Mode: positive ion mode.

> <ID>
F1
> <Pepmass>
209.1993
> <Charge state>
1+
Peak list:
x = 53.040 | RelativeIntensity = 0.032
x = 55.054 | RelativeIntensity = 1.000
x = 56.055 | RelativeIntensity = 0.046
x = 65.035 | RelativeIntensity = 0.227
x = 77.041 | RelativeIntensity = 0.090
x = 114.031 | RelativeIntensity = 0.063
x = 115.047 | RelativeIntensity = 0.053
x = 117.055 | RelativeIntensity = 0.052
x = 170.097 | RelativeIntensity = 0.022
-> Composition C13H25N2+; not identified further. This scan alone may not settle the call. Retention 94 s.
Structure candidates for C13H24N2 [M+H]+, most likely first: 12% N,N'-dicyclohexylmethanimidamide, C(=NC1CCCCC1)NC1CCCCC1; 88% none of these
Peak formulas, by exact mass: 55.054: C4H7+ (C9H18N2 lost)

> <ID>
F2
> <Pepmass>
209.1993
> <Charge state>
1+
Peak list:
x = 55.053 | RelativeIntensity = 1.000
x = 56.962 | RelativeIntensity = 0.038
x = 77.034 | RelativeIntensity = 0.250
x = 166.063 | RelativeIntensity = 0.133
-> Best ion formula, uncertain: C13H25N2+. Retention 97 s.
Peak formulas, by exact mass: 55.053: C4H7+ (C9H18N2 lost)

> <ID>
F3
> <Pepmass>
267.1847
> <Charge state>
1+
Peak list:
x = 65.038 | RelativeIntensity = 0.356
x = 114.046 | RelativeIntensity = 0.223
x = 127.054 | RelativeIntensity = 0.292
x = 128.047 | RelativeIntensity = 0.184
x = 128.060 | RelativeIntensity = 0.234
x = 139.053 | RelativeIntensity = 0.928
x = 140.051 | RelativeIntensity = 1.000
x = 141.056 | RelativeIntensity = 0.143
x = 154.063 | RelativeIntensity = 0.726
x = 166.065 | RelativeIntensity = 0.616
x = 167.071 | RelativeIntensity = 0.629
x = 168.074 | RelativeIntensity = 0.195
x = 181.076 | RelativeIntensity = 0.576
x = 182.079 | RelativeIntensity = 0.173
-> Likely calcium adduct ion: CaC14H29NO+. Retention 105 s.

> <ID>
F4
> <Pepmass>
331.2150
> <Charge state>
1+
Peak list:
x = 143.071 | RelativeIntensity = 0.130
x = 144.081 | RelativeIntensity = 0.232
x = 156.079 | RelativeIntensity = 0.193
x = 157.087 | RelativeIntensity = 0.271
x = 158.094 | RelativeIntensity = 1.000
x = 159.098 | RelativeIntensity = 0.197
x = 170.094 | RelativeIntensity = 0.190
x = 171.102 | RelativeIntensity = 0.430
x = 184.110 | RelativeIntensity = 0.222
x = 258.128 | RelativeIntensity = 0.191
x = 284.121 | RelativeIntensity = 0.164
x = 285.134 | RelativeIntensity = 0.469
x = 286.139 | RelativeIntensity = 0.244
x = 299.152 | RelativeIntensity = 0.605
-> Tentatively CN1C(=CC2=[N+](C)c3ccccc3C2(C)C)C(C)(C)c2ccccc21 (C23H27N2, [M]+). Retention 107 s.
Structure candidates for C23H27N2 [M]+, most likely first: 59% CN1C(=CC2=[N+](C)c3ccccc3C2(C)C)C(C)(C)c2ccccc21; 41% none of these
Peak formulas, by exact mass: 258.128: C19H16N+ (C4H11N lost); 184.110: C13H14N+ (C10H13N lost); 170.094: C12H12N+ (C11H15N lost); 158.094: C11H12N+ (C12H15N lost); 156.079: C11H10N+ (C12H17N lost); 144.081: C10H10N+ (C13H17N lost)

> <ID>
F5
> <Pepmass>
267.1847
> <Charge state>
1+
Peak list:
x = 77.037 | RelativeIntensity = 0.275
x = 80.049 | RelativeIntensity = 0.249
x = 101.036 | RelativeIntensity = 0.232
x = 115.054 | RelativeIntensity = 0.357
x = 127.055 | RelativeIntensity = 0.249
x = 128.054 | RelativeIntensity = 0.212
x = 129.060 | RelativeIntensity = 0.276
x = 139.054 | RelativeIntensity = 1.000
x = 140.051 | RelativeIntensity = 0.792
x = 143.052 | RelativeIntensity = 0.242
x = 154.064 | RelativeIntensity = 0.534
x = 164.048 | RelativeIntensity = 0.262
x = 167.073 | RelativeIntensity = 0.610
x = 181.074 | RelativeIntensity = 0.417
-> Likely calcium adduct ion: CaC14H29NO+. Retention 107 s.

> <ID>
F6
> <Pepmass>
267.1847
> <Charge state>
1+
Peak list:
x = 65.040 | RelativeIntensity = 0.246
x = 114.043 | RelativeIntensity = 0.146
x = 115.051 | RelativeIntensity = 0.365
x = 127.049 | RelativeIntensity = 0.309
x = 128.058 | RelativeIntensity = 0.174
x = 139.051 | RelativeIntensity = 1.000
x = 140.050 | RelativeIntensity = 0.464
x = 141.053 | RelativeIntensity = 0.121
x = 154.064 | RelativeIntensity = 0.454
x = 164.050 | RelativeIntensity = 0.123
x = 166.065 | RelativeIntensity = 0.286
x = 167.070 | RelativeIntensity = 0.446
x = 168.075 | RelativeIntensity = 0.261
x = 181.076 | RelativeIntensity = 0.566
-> Likely calcium adduct ion: CaC14H29NO+. Retention 108 s.

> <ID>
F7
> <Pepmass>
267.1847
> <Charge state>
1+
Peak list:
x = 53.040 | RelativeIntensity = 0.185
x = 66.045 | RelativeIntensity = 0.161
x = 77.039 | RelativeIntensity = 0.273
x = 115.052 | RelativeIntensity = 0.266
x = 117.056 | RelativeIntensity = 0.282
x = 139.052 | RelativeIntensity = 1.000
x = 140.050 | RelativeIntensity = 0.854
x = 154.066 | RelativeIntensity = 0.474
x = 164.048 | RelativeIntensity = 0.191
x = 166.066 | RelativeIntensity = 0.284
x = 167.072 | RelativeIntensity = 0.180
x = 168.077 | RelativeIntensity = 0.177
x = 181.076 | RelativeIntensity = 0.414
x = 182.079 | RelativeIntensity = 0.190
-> Likely calcium adduct ion: CaC14H29NO+. Retention 108 s.

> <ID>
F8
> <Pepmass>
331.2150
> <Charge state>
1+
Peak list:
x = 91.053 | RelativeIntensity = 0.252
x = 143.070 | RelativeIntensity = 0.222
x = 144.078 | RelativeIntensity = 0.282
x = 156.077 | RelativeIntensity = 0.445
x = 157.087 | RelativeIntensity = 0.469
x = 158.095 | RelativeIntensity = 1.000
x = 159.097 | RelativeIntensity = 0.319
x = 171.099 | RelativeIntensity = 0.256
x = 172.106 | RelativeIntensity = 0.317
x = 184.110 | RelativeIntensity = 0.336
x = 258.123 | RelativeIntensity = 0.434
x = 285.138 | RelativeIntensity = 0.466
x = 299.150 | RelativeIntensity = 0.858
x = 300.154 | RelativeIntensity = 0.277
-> Best ion formula, uncertain: C23H27N2+. This scan alone may not settle the call. Some main peaks are unassigned, so the spectrum may be mixed. Retention 108 s.

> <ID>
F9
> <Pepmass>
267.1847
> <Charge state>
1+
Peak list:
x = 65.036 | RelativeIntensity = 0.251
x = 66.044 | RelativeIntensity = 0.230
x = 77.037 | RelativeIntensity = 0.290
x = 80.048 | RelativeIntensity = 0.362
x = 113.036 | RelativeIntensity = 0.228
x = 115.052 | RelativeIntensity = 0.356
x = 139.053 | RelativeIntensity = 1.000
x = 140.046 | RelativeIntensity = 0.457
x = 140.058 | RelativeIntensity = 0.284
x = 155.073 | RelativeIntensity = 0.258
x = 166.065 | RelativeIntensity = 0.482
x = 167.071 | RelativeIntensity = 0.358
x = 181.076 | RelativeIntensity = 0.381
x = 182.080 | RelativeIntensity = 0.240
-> Likely calcium adduct ion: CaC14H29NO+. Retention 109 s.

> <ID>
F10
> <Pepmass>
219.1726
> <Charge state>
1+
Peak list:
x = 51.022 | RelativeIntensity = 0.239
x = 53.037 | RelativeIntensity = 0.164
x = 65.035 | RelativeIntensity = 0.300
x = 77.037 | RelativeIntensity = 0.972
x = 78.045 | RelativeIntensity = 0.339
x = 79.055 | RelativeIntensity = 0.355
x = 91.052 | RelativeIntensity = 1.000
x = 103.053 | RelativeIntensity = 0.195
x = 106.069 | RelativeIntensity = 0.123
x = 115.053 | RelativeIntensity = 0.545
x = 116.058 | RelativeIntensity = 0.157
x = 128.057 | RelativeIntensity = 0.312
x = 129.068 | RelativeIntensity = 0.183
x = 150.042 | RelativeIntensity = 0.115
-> C15H23O+; most likely C15H22O as [M+H]+. No structure assigned. This scan alone may not settle the call. Retention 109 s.
Peak formulas, by exact mass: 115.053: C9H7+ (C6H16O lost); 103.053: C8H7+ (C7H16O lost); 79.055: C6H7+ (C9H16O lost); 77.037: C6H5+ (C9H18O lost); 53.037: C4H5+ (C11H18O lost); 51.022: C4H3+ (C11H20O lost)

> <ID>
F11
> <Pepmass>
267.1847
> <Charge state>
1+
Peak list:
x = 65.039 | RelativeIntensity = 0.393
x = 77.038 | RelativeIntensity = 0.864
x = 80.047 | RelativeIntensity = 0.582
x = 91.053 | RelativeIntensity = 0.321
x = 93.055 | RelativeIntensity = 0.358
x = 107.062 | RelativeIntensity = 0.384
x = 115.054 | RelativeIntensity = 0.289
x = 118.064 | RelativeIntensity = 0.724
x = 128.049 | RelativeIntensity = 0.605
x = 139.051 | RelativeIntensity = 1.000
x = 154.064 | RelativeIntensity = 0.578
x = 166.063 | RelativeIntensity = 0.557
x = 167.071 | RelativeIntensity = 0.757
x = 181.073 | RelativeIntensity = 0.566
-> Best ion formula, uncertain: C18H23N2+. Retention 110 s.
Structure candidates for C18H22N2 [M+H]+, most likely first: 7% 1-N-cyclohexyl-4-N-phenylbenzene-1,4-diamine, c1ccc(Nc2ccc(NC3CCCCC3)cc2)cc1; 4% 4-N-cyclohexyl-4-N-phenylbenzene-1,4-diamine, Nc1ccc(N(c2ccccc2)C2CCCCC2)cc1; 89% none of these
Peak formulas, by exact mass: 154.064: C11H8N+ (C7H15N lost); 128.049: C9H6N+ (C9H17N lost); 118.064: C8H8N+ (C10H15N lost); 115.054: C9H7+ (C9H16N2 lost); 107.062: C6H7N2+ (C12H16 lost); 91.053: C7H7+ (C11H16N2 lost); 77.038: C6H5+ (C12H18N2 lost); 65.039: C5H5+

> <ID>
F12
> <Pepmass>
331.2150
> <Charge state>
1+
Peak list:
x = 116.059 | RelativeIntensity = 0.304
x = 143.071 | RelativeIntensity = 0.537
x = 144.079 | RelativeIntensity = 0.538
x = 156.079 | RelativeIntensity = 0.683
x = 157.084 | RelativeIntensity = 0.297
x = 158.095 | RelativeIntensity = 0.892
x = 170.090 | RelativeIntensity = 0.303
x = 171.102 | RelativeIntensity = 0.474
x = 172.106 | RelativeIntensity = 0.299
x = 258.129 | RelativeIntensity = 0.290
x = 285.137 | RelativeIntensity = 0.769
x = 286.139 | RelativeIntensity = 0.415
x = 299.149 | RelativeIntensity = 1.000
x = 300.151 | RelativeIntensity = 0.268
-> Best ion formula, uncertain: C23H27N2+. Some main peaks are unassigned, so the spectrum may be mixed. Retention 110 s.

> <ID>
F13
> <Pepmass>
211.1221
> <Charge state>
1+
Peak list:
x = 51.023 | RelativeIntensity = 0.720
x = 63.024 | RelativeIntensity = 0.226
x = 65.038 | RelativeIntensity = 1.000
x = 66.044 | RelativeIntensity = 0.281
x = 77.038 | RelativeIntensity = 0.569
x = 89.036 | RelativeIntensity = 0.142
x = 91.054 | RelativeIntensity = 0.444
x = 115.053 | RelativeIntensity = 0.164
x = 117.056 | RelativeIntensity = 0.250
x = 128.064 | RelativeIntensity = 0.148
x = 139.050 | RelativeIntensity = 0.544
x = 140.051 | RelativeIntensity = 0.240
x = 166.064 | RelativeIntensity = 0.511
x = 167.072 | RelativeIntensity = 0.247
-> C14H15N2+; most likely C14H14N2 as [M+H]+. No structure assigned. Retention 111 s.
Structure candidates for C14H14N2 [M+H]+, most likely first: 7% N,N-diphenylaziridin-1-amine, c1ccc(N(c2ccccc2)N2CC2)cc1; 5% 2-ethenyl-1,1-diphenylhydrazine, C=CNN(c1ccccc1)c1ccccc1; 88% none of these
Peak formulas, by exact mass: 166.064: C12H8N+ (C2H7N lost); 115.053: C9H7+ (C5H8N2 lost); 91.054: C7H7+ (C7H8N2 lost); 77.038: C6H5+ (C8H10N2 lost); 65.038: C5H5+ (C9H10N2 lost); 63.024: C5H3+ (C9H12N2 lost); 51.023: C4H3+ (C10H12N2 lost)

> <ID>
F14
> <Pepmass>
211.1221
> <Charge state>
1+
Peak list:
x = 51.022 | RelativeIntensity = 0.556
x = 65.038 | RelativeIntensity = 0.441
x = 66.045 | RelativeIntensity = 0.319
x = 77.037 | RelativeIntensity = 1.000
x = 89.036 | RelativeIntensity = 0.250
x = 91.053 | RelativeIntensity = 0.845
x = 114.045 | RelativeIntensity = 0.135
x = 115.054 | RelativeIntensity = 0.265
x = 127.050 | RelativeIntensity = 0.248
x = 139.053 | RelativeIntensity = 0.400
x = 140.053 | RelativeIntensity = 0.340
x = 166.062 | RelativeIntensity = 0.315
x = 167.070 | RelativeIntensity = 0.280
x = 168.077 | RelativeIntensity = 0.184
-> C14H15N2+; most likely C14H14N2 as [M+H]+. No structure assigned. Retention 111 s.
Structure candidates for C14H14N2 [M+H]+, most likely first: 7% N,N-diphenylaziridin-1-amine, c1ccc(N(c2ccccc2)N2CC2)cc1; 5% 2-ethenyl-1,1-diphenylhydrazine, C=CNN(c1ccccc1)c1ccccc1; 88% none of these
Peak formulas, by exact mass: 139.053: C11H7+ (C3H8N2 lost); 115.054: C9H7+ (C5H8N2 lost); 91.053: C7H7+ (C7H8N2 lost); 77.037: C6H5+ (C8H10N2 lost); 65.038: C5H5+ (C9H10N2 lost); 51.022: C4H3+ (C10H12N2 lost)

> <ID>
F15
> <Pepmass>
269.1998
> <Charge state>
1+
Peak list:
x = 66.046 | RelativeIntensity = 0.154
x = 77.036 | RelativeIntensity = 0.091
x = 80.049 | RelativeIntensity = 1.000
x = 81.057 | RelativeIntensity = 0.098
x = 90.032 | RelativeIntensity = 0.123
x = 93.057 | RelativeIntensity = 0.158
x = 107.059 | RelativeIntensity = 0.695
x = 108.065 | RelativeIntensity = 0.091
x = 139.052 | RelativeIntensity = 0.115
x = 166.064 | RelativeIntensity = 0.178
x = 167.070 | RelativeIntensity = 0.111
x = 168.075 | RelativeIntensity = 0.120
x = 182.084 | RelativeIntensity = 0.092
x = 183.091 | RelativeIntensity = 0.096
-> Likely 6PPD, CC(C)CC(C)Nc1ccc(Nc2ccccc2)cc1 (C18H24N2, [M+H]+). Class: Organonitrogen compounds. Retention 112 s.
Structure candidates for C18H24N2 [M+H]+, most likely first: 87% 6PPD, CC(C)CC(C)Nc1ccc(Nc2ccccc2)cc1; 4% 4-N-hexan-2-yl-1-N-phenylbenzene-1,4-diamine, CCCCC(C)Nc1ccc(Nc2ccccc2)cc1; 9% none of these
Peak formulas, by exact mass: 183.091: C12H11N2+ (C6H14 lost); 139.052: C11H7+ (C7H18N2 lost); 107.059: C6H7N2+ (C12H18 lost); 90.032: C6H4N+ (C12H21N lost); 80.049: C5H6N+ (C13H19N lost)

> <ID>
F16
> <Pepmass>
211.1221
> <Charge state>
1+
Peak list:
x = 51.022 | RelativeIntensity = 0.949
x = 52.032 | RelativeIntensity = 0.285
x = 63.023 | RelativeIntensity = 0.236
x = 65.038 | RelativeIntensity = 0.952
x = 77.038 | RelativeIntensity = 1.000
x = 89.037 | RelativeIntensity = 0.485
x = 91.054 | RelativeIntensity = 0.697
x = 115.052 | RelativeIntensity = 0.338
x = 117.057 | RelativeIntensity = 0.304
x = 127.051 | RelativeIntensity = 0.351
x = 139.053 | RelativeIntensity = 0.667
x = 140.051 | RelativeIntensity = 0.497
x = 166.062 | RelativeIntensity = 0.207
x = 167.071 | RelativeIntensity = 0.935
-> C14H15N2+; most likely C14H14N2 as [M+H]+. No structure assigned. Retention 112 s.
Structure candidates for C14H14N2 [M+H]+, most likely first: 7% N,N-diphenylaziridin-1-amine, c1ccc(N(c2ccccc2)N2CC2)cc1; 5% 2-ethenyl-1,1-diphenylhydrazine, C=CNN(c1ccccc1)c1ccccc1; 88% none of these
Peak formulas, by exact mass: 139.053: C11H7+ (C3H8N2 lost); 115.052: C9H7+ (C5H8N2 lost); 91.054: C7H7+ (C7H8N2 lost); 89.037: C7H5+ (C7H10N2 lost); 77.038: C6H5+ (C8H10N2 lost); 65.038: C5H5+ (C9H10N2 lost); 63.023: C5H3+ (C9H12N2 lost); 51.022: C4H3+ (C10H12N2 lost)

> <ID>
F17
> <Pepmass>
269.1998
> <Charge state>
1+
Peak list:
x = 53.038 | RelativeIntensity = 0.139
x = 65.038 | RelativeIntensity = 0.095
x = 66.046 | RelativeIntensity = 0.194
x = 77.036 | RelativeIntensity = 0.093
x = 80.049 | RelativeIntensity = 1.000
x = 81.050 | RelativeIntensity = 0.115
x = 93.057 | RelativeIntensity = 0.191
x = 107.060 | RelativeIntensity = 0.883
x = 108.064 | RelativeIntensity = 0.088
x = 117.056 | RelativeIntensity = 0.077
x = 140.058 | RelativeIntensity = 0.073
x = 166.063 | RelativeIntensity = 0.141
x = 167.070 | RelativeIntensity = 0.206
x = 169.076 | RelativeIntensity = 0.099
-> Likely 6PPD, CC(C)CC(C)Nc1ccc(Nc2ccccc2)cc1 (C18H24N2, [M+H]+). Class: Organonitrogen compounds. Retention 113 s.
Structure candidates for C18H24N2 [M+H]+, most likely first: 88% 6PPD, CC(C)CC(C)Nc1ccc(Nc2ccccc2)cc1; 4% 4-N-hexan-2-yl-1-N-phenylbenzene-1,4-diamine, CCCCC(C)Nc1ccc(Nc2ccccc2)cc1; 8% none of these
Peak formulas, by exact mass: 169.076: C11H9N2+ (C7H16 lost); 107.060: C6H7N2+ (C12H18 lost); 80.049: C5H6N+ (C13H19N lost); 65.038: C5H5+; 53.038: C4H5+

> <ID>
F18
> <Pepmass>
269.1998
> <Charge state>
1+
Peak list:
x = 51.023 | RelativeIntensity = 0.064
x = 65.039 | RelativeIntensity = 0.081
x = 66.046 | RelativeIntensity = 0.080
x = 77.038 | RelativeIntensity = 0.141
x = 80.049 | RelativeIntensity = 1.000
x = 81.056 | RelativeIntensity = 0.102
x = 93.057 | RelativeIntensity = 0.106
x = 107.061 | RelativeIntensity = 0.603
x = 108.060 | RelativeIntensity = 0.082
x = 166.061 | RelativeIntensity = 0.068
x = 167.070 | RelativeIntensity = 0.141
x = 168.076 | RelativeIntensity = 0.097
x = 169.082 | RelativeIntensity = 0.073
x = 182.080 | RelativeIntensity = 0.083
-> Likely 6PPD, CC(C)CC(C)Nc1ccc(Nc2ccccc2)cc1 (C18H24N2, [M+H]+). Class: Organonitrogen compounds. Retention 113 s.
Structure candidates for C18H24N2 [M+H]+, most likely first: 87% 6PPD, CC(C)CC(C)Nc1ccc(Nc2ccccc2)cc1; 4% 4-N-hexan-2-yl-1-N-phenylbenzene-1,4-diamine, CCCCC(C)Nc1ccc(Nc2ccccc2)cc1; 9% none of these
Peak formulas, by exact mass: 107.061: C6H7N2+ (C12H18 lost); 80.049: C5H6N+ (C13H19N lost); 77.038: C6H5+ phenyl; 65.039: C5H5+; 51.023: C4H3+

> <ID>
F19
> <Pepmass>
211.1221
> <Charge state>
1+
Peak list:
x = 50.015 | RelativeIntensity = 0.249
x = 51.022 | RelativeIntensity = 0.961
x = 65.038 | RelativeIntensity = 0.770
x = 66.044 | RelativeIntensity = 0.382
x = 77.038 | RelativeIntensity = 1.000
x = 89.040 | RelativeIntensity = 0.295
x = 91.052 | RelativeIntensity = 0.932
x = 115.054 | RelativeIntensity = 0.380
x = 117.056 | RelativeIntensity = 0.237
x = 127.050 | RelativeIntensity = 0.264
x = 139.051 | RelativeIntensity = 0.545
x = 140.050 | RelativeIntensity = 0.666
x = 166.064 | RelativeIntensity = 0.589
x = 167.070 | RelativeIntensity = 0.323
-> C14H15N2+; most likely C14H14N2 as [M+H]+. No structure assigned. Retention 113 s.
Structure candidates for C14H14N2 [M+H]+, most likely first: 7% N,N-diphenylaziridin-1-amine, c1ccc(N(c2ccccc2)N2CC2)cc1; 5% 2-ethenyl-1,1-diphenylhydrazine, C=CNN(c1ccccc1)c1ccccc1; 88% none of these
Peak formulas, by exact mass: 166.064: C12H8N+ (C2H7N lost); 140.050: C10H6N+ (C4H9N lost); 115.054: C9H7+ (C5H8N2 lost); 77.038: C6H5+ (C8H10N2 lost); 65.038: C5H5+ (C9H10N2 lost); 51.022: C4H3+ (C10H12N2 lost)

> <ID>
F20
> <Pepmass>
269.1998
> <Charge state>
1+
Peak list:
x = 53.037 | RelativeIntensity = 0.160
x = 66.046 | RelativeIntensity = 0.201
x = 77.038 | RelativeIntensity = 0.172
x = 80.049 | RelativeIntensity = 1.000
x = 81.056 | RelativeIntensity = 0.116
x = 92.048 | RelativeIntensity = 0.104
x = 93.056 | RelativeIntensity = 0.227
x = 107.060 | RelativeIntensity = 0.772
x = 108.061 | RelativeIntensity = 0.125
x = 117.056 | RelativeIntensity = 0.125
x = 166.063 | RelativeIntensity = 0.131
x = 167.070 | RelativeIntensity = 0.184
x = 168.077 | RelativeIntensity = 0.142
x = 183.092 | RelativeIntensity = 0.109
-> Likely 6PPD, CC(C)CC(C)Nc1ccc(Nc2ccccc2)cc1 (C18H24N2, [M+H]+). Class: Organonitrogen compounds. Retention 113 s.
Structure candidates for C18H24N2 [M+H]+, most likely first: 87% 6PPD, CC(C)CC(C)Nc1ccc(Nc2ccccc2)cc1; 4% 4-N-hexan-2-yl-1-N-phenylbenzene-1,4-diamine, CCCCC(C)Nc1ccc(Nc2ccccc2)cc1; 9% none of these
Peak formulas, by exact mass: 183.092: C12H11N2+ (C6H14 lost); 107.060: C6H7N2+ (C12H18 lost); 92.048: C6H6N+ (C12H19N lost); 80.049: C5H6N+ (C13H19N lost); 77.038: C6H5+ phenyl; 53.037: C4H5+

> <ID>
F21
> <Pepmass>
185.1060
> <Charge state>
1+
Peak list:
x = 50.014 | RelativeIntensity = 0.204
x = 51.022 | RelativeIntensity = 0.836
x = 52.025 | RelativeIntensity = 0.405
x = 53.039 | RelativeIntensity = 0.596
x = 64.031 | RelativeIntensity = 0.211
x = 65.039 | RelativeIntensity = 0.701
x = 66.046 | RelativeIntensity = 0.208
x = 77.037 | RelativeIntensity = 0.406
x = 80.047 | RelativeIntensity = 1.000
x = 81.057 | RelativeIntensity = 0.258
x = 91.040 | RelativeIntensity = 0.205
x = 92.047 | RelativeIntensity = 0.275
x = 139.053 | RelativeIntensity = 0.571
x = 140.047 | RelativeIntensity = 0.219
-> C12H13N2+; most likely C12H12N2 as [M+H]+. No structure assigned. Retention 113 s.
Peak formulas, by exact mass: 139.053: C11H7+ (CH6N2 lost); 77.037: C6H5+ (C6H8N2 lost); 65.039: C5H5+ (C7H8N2 lost); 53.039: C4H5+ (C8H8N2 lost); 51.022: C4H3+ (C8H10N2 lost)

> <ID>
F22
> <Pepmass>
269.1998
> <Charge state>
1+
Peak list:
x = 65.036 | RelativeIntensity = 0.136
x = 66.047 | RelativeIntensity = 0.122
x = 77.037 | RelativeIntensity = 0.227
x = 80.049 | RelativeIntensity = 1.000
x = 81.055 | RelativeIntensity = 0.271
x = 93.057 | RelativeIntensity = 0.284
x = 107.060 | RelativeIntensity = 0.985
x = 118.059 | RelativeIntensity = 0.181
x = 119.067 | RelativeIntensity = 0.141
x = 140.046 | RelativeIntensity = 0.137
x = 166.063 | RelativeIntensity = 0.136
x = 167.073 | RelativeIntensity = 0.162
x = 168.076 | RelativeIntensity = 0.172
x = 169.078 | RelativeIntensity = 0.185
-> C18H25N2+; most likely C18H24N2 as [M+H]+. No structure assigned. This scan alone may not settle the call. Retention 114 s.
Structure candidates for C18H24N2 [M+H]+, most likely first: 22% 6PPD, CC(C)CC(C)Nc1ccc(Nc2ccccc2)cc1; 11% 4-N-hexan-2-yl-1-N-phenylbenzene-1,4-diamine, CCCCC(C)Nc1ccc(Nc2ccccc2)cc1; 67% none of these
Peak formulas, by exact mass: 107.060: C6H7N2+ (C12H18 lost); 80.049: C5H6N+ (C13H19N lost)

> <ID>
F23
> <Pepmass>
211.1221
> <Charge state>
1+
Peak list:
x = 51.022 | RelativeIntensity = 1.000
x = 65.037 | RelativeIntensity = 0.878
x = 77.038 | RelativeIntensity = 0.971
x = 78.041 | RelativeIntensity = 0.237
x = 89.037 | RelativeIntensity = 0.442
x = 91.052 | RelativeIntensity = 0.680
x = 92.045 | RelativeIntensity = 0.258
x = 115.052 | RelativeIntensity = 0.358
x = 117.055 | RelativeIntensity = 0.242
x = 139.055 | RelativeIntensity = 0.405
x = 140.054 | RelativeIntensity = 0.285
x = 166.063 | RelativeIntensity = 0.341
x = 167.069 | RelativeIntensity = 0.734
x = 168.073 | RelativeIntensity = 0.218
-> C14H15N2+; most likely C14H14N2 as [M+H]+. No structure assigned. This scan alone may not settle the call. Retention 114 s.
Peak formulas, by exact mass: 166.063: C12H8N+ (C2H7N lost); 139.055: C11H7+ (C3H8N2 lost); 89.037: C7H5+ (C7H10N2 lost); 77.038: C6H5+ (C8H10N2 lost); 65.037: C5H5+ (C9H10N2 lost); 51.022: C4H3+ (C10H12N2 lost)

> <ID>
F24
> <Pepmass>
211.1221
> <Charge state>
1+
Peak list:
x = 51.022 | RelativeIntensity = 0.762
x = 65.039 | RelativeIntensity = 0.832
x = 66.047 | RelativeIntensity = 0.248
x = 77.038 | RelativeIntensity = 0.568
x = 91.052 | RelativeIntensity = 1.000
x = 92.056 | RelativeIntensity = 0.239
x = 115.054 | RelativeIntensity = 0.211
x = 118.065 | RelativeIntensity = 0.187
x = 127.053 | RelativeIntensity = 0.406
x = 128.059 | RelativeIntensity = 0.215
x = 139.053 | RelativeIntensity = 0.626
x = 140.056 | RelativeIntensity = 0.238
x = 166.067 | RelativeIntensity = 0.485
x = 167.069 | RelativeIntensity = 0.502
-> C14H15N2+; most likely C14H14N2 as [M+H]+. No structure assigned. Retention 114 s.
Structure candidates for C14H14N2 [M+H]+, most likely first: 7% N,N-diphenylaziridin-1-amine, c1ccc(N(c2ccccc2)N2CC2)cc1; 5% 2-ethenyl-1,1-diphenylhydrazine, C=CNN(c1ccccc1)c1ccccc1; 88% none of these
Peak formulas, by exact mass: 139.053: C11H7+ (C3H8N2 lost); 127.053: C10H7+ (C4H8N2 lost); 118.065: C8H8N+ (C6H7N lost); 115.054: C9H7+ (C5H8N2 lost); 91.052: C7H7+ (C7H8N2 lost); 77.038: C6H5+ (C8H10N2 lost); 65.039: C5H5+ (C9H10N2 lost); 51.022: C4H3+ (C10H12N2 lost)

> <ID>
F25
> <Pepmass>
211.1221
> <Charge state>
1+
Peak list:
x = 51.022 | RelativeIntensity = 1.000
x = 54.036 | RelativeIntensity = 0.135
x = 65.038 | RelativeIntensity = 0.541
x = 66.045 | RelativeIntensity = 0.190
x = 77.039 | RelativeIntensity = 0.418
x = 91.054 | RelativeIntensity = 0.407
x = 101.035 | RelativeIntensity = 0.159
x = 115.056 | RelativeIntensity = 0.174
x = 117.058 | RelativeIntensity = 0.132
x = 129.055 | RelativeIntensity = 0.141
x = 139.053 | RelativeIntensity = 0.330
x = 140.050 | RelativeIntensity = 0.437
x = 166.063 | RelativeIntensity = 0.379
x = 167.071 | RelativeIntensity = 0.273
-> C14H15N2+; most likely C14H14N2 as [M+H]+. No structure assigned. Retention 115 s.
Structure candidates for C14H14N2 [M+H]+, most likely first: 7% N,N-diphenylaziridin-1-amine, c1ccc(N(c2ccccc2)N2CC2)cc1; 5% 2-ethenyl-1,1-diphenylhydrazine, C=CNN(c1ccccc1)c1ccccc1; 88% none of these
Peak formulas, by exact mass: 140.050: C10H6N+ (C4H9N lost); 139.053: C11H7+ (C3H8N2 lost); 91.054: C7H7+ (C7H8N2 lost); 77.039: C6H5+ (C8H10N2 lost); 65.038: C5H5+ (C9H10N2 lost); 51.022: C4H3+ (C10H12N2 lost)

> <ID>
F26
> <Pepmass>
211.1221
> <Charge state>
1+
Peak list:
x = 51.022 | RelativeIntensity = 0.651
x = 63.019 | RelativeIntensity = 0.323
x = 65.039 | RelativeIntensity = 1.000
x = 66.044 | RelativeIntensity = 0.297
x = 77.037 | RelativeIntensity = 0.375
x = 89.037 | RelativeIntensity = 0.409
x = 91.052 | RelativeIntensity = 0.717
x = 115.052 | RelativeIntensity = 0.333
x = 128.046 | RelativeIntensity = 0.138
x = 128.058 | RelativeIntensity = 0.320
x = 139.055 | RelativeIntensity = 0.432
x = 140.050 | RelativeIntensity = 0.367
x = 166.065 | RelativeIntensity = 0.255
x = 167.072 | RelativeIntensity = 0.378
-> C14H15N2+; most likely C14H14N2 as [M+H]+. No structure assigned. Retention 115 s.
Structure candidates for C14H14N2 [M+H]+, most likely first: 7% N,N-diphenylaziridin-1-amine, c1ccc(N(c2ccccc2)N2CC2)cc1; 5% 2-ethenyl-1,1-diphenylhydrazine, C=CNN(c1ccccc1)c1ccccc1; 88% none of these
Peak formulas, by exact mass: 166.065: C12H8N+ (C2H7N lost); 140.050: C10H6N+ (C4H9N lost); 139.055: C11H7+ (C3H8N2 lost); 115.052: C9H7+ (C5H8N2 lost); 89.037: C7H5+ (C7H10N2 lost); 77.037: C6H5+ (C8H10N2 lost); 65.039: C5H5+ (C9H10N2 lost); 51.022: C4H3+ (C10H12N2 lost)

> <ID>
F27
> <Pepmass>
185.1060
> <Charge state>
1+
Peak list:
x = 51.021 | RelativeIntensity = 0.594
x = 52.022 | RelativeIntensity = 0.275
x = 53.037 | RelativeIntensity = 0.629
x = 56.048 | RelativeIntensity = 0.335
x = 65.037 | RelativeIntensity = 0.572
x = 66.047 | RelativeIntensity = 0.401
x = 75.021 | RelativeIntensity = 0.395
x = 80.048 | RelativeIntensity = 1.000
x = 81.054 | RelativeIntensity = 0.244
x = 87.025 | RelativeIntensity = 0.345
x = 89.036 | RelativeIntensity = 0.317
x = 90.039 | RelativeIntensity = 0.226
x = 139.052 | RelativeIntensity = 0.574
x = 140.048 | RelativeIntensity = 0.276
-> Composition C12H13N2+; not identified further. This scan alone may not settle the call. Some main peaks are unassigned, so the spectrum may be mixed. Retention 115 s.

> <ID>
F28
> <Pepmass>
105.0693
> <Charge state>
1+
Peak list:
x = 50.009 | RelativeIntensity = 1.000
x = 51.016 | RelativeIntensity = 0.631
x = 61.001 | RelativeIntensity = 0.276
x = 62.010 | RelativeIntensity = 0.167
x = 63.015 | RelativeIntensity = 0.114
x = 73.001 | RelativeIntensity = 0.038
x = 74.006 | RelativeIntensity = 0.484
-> Composition C8H9+; not identified further. Some main peaks are unassigned, so the spectrum may be mixed. Retention 120 s.

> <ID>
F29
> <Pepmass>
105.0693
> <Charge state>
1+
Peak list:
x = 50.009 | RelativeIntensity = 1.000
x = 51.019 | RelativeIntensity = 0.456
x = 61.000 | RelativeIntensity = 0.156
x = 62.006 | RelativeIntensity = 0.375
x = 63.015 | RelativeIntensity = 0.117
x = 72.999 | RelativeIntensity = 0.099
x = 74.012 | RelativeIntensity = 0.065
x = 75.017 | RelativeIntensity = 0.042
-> Composition C8H9+; not identified further. Some main peaks are unassigned, so the spectrum may be mixed. Retention 121 s.

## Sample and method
Species: Antarctic bacteria
Instrument: Agilent QTOF
Sample metadata: medium: ES
Data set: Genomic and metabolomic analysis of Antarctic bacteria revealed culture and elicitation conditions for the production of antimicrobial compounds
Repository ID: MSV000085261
